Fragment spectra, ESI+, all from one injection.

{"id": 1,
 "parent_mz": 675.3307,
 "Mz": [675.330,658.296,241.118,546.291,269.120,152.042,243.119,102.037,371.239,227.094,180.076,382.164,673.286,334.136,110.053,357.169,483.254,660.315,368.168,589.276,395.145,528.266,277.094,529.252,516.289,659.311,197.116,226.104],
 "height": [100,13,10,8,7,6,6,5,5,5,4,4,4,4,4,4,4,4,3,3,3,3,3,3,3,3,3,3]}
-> C27H47N8O12+; most likely C27H46N8O12 as [M+H]+. No structure assigned. A better scan would help confirm this. Estimated probability 0.79. Observed at 1.3 min.
Assigned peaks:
675.330 C27H47N8O12+ (precursor)
659.311 C27H45N7O12+•
589.276 C26H37N8O8+ (loss of CH10O4)
528.266 C23H38N5O9+
395.145 C18H23N2O8+
382.164 C19H26O8+•
269.120 C6H17N6O6+
197.116 C11H17O3+
180.076 C8H10N3O2+
Chance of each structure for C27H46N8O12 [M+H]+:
CC(C)CC(NC(=O)C(CCC(=O)O)NC(=O)C(N)CCCN=C(N)N)C(=O)NC(CCC(=O)O)C(=O)NC(CCC(=O)O)C(=O)O (0.12)
CCC(C)C(NC(=O)C(CCC(=O)O)NC(=O)C(N)CCCNC(=N)N)C(=O)NC(CCC(=O)O)C(=O)NC(CCC(=O)O)C(=O)O (in silico) (0.03)
other (0.85)

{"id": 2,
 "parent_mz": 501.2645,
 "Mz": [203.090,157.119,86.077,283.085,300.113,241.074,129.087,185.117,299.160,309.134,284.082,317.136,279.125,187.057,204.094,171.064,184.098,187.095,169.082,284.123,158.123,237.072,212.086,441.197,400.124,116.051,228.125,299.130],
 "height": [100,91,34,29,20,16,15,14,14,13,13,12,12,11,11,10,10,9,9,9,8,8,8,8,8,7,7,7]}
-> Tentative composition C21H37N6O8+. A better scan would help confirm this. Estimated probability 0.65. Observed at 1.4 min.
Assigned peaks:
441.197 C19H29N4O8+ (loss of C2H8N2)
309.134 C16H21O6+
299.160 C14H23N2O5+
299.130 C7H19N6O7+
284.123 C12H18N3O5+
284.082 C6H14N5O8+
279.125 C18H17NO2+•
241.074 C14H11NO3+•
185.117 C10H17O3+
171.064 C8H11O4+
169.082 C4H13N2O5+

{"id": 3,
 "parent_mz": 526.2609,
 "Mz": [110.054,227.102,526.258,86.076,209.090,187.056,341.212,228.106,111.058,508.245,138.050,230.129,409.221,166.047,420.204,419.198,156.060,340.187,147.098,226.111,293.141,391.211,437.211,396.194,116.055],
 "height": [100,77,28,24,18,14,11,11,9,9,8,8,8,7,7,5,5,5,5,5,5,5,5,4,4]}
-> Ion formula C22H36N7O8+; adduct and structure open. A better scan would help confirm this. Observed at 1.4 min.

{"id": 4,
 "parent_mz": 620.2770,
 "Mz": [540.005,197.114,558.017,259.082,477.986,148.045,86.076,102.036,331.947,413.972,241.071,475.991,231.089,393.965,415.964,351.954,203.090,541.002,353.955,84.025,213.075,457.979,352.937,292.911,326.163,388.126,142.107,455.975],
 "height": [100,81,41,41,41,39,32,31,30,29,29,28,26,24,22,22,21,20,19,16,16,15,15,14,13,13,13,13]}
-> Ion formula C25H42N5O13+; adduct and structure open. A better scan would help confirm this. Some main peaks are unassigned, so the spectrum may be mixed. Observed at 1.5 min.

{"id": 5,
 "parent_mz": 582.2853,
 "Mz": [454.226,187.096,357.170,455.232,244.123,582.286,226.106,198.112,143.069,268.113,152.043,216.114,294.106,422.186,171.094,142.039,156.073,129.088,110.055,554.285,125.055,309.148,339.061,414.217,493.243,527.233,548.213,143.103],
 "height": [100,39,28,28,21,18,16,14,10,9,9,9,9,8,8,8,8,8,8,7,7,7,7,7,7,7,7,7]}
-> Tentative composition C25H40N7O9+. A better scan would help confirm this. Estimated probability 0.63. Observed at 1.6 min.
Assigned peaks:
582.286 C25H40N7O9+ (precursor)
454.226 C15H32N7O9+
422.186 C15H28N5O9+
309.148 C20H21O3+
216.114 C12H14N3O+
198.112 C10H16NO3+
187.096 C9H15O4+

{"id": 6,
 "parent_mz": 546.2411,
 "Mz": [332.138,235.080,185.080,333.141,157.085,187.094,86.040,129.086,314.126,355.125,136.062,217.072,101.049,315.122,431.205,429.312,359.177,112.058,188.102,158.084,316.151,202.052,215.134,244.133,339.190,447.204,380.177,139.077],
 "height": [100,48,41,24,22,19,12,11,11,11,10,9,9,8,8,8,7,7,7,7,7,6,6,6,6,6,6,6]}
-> Tentative composition C22H36N5O11+. A better scan would help confirm this. Estimated probability 0.78. Observed at 1.6 min.
Assigned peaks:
380.177 C13H26N5O8+
359.177 C11H27N4O9+
332.138 C17H20N2O5+•
316.151 C13H22N3O6+
244.133 C15H18NO2+
185.080 C7H11N3O3+•
157.085 C8H13O3+
136.062 C5H6N5+

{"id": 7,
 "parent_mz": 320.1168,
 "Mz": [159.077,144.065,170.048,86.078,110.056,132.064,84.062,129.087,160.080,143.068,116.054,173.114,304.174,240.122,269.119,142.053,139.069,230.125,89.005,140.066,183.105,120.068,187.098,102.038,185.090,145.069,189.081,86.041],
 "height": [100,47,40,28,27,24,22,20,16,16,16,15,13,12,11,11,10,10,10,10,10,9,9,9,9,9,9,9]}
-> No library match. No confident formula. Fragments with one fitting formula: 144.065 C6H10NO3+. Observed at 1.6 min.

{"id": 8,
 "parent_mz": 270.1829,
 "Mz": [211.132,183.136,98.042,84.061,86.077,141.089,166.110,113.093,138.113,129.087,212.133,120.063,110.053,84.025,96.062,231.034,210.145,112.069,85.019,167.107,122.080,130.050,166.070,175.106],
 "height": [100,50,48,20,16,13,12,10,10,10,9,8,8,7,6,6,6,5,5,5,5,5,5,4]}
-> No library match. No confident formula. Fragments with one fitting formula: 167.107 C10H15O2+, 130.050 C5H8NO3+, 122.080 C4H12NO3+. Observed at 1.6 min.

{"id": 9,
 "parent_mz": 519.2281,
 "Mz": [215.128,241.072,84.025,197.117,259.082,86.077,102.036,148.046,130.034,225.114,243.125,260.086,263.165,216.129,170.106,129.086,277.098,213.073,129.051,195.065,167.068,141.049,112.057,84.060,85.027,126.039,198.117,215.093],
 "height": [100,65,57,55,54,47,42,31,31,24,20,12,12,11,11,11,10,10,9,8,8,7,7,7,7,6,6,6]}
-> C21H35N4O11+; most likely C21H34N4O11 as [M+H]+. No structure assigned. Class: Polypeptides. A better scan would help confirm this. Estimated probability 0.83. Observed at 1.7 min.
Assigned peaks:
263.165 C16H23O3+
243.125 C13H15N4O+
241.072 C12H9N4O2+
225.114 C13H13N4+
215.093 C11H11N4O+
197.117 C11H17O3+
195.065 C10H11O4+
126.039 C2H8NO5+
Chance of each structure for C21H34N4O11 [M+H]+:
CC(C)CC(NC(=O)C(N)CCC(=O)O)C(=O)NC(CCC(=O)O)C(=O)NC(CCC(=O)O)C(=O)O (in silico) (0.12)
other (0.88)

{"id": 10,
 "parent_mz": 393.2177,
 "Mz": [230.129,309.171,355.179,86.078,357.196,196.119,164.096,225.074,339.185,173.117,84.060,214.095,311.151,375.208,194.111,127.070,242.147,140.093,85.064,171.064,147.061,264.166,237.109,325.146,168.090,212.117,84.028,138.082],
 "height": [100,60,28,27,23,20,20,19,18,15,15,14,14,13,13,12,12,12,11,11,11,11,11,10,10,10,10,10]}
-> Tentative composition C24H29N2O3+. Observed at 1.7 min.

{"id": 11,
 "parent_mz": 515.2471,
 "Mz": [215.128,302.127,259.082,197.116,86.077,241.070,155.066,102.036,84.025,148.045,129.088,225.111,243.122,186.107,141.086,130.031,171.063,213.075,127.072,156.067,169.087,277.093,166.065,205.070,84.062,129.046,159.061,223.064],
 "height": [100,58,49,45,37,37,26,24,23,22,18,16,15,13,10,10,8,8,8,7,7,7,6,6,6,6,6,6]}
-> C21H35N6O9+; most likely C21H34N6O9 as [M+H]+. No structure assigned. A better scan would help confirm this. Estimated probability 0.86. Observed at 1.7 min.
Assigned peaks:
302.127 C16H18N2O4+•
241.070 C11H13O6+
225.111 C12H17O4+
213.075 C10H13O5+
205.070 C8H13O6+
166.065 C12H8N+
155.066 C3H11N2O5+
Chance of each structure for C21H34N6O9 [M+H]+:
CC(C)C(NC(=O)C(N)CC(N)=O)C(=O)N1CCCC1C(=O)NCC(=O)NC(CCC(=O)O)C(=O)O (in silico) (0.11)
other (0.89)

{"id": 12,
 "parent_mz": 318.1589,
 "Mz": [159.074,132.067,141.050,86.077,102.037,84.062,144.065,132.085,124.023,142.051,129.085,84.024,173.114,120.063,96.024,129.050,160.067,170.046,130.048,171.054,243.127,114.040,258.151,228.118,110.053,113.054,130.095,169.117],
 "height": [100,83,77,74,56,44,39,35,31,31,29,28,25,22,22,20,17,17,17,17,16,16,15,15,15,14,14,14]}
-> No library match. No confident formula. Losses from the precursor: C2H5NO2 to 243.127. Fragments with one fitting formula: 144.065 C6H10NO3+. Observed at 1.7 min.

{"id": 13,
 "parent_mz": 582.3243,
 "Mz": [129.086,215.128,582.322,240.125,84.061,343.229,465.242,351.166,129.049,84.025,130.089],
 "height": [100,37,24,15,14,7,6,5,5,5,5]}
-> Tentative composition C26H44N7O8+. A better scan would help confirm this. Observed at 1.8 min.

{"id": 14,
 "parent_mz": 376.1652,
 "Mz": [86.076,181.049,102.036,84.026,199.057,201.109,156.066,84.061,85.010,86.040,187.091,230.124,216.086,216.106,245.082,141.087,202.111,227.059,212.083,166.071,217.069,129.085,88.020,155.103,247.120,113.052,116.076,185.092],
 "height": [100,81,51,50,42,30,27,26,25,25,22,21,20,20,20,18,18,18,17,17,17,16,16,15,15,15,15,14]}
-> Tentative composition C19H23FN3O4+. A better scan would help confirm this. Estimated probability 0.72. Observed at 1.8 min.
Assigned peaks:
247.120 C14H17NO3+•
245.082 C14H13O4+
216.106 C13H13FN2+•
199.057 C13H8FO+
187.091 C13H12F+
185.092 C8H13N2O3+
181.049 C9H9O4+
156.066 C7H10NO3+
113.052 C5H6FN2+
102.036 C4H5FNO+
88.020 C3H3FNO+
86.040 C4H5FN+

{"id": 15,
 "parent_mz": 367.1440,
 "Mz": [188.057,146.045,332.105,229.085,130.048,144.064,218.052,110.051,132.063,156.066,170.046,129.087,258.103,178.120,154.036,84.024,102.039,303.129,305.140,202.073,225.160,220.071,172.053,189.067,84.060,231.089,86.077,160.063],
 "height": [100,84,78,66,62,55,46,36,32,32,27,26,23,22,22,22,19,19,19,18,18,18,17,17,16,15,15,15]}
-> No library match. No confident formula. Losses from the precursor: CH2O2 + H2O to 303.129. Fragments with one fitting formula: 156.066 C7H10NO3+. Observed at 1.8 min.

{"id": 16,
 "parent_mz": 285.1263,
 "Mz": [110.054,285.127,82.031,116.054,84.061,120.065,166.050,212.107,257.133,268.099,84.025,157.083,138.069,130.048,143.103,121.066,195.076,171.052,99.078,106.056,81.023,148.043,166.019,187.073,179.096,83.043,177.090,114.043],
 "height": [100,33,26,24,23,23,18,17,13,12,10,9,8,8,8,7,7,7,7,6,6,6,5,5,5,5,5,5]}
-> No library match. No confident formula. Losses from the precursor: NH3 to 268.099. Fragments with one fitting formula: 120.065 C4H10NO3+. Observed at 1.8 min.

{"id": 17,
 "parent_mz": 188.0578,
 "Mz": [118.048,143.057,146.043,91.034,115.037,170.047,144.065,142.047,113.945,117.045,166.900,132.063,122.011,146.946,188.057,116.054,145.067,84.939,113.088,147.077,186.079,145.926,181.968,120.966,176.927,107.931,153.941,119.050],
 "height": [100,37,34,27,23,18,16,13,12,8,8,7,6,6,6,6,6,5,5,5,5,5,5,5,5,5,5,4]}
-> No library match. No confident formula. Losses from the precursor: H2O to 170.047. Observed at 1.9 min.

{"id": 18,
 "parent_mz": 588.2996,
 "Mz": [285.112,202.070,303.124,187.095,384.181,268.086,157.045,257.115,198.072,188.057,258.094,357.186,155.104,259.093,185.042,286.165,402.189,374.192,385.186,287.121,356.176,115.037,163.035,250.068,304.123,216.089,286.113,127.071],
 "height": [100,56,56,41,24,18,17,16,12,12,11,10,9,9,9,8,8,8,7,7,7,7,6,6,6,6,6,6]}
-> Tentative composition C24H42N7O10+. A better scan would help confirm this. Estimated probability 0.75. Observed at 1.9 min.
Assigned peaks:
374.192 C16H28N3O7+
356.176 C11H26N5O8+
268.086 C18H10N3+
257.115 C12H13N6O+
202.070 C6H10N4O4+•
198.072 C4H12N3O6+
188.057 C8H6N5O+
163.035 C4H7N2O5+
157.045 C2H9N2O6+

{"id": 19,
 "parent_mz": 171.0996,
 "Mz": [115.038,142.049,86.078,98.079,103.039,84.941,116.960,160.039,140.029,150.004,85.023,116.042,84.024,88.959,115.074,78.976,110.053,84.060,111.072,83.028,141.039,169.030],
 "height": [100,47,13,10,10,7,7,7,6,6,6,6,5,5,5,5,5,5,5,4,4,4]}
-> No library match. No confident formula. Losses from the precursor: C4H8 to 115.038. Fragments with one fitting formula: 103.039 C4H7O3+. Observed at 2.0 min.

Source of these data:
Instrument: maXis
Study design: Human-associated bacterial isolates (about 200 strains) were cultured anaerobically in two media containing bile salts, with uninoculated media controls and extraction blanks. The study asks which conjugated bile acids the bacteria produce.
This injection: time: 72 h anaerobic incubation; method: polar C18 reverse phase, positive ESI, maXis Q-ToF; medium: reinforced clostridial medium with bile salts; strain: Peptoniphilus lacrimalis DNF00528; extract: methanol; run type: medium control
Dataset: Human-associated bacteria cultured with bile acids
